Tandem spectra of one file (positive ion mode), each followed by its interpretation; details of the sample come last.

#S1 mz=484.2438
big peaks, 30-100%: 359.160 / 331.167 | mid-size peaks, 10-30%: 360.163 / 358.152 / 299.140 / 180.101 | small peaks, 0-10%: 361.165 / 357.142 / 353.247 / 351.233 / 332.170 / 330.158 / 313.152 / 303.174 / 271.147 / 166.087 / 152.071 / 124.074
Tentative composition C26H34N3O6+. This scan alone may not settle the call. Confidence 0.58. tR 4.4 min.
Peak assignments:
m/z 152.071 C8H10NO2+
m/z 180.101 C10H14NO2+
m/z 271.147 C21H19+
m/z 331.167 C21H21N3O+•
m/z 353.247 C24H33O2+
m/z 358.152 C19H22N2O5+•
m/z 359.160 C19H23N2O5+

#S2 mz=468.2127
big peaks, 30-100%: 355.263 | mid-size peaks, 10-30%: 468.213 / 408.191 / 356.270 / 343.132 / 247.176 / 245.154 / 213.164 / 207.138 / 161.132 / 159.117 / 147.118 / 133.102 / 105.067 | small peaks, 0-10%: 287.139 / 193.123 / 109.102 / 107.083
Neutral losses: C2H4O2 to 408.191. Fragments with one fitting formula: 161.132 C12H17+, 159.117 C12H15+. No confident formula. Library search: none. tR 4.7 min.

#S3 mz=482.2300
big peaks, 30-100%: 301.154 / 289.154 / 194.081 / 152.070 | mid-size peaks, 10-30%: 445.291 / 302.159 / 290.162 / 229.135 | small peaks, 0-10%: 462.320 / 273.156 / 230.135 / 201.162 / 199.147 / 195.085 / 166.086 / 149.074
C26H32N3O6+; most likely C26H31N3O6 as [M+H]+. No structure assigned. Confidence 0.89. tR 5.5 min.
Peak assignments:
m/z 152.070 C8H10NO2+
m/z 166.086 C9H12NO2+
m/z 194.081 C10H12NO3+
m/z 199.147 C15H19+
m/z 289.154 C16H21N2O3+
m/z 290.162 C16H22N2O3+•
m/z 301.154 C17H21N2O3+

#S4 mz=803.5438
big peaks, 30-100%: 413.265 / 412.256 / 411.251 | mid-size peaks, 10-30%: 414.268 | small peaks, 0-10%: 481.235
Ion formula C48H76NaO8+; adduct and structure open. This scan alone may not settle the call. Confidence 0.92. tR 5.7 min.
Peak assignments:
m/z 411.251 C26H35O4+
m/z 413.265 C24H38NaO4+

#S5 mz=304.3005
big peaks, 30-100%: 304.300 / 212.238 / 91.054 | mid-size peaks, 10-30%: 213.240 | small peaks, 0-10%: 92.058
[M]+ of C21H38N: Benzododecinium, CCCCCCCCCCCC[N+](C)(C)Cc1ccccc1, or an isomer much like it. tR 6.2 min.

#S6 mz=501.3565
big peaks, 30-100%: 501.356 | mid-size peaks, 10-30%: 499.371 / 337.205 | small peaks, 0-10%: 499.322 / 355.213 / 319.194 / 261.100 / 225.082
Tentative composition C29H50NaO5+. This ion alone may not settle the call. tR 6.7 min.

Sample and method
Sample origin: Acinonyx jubatus
MS platform: maXis
Treatment: beef-only diet
Material: feces
Extract: 50% methanol
Method: C18 UHPLC, maXis Q-TOF, positive mode
Title: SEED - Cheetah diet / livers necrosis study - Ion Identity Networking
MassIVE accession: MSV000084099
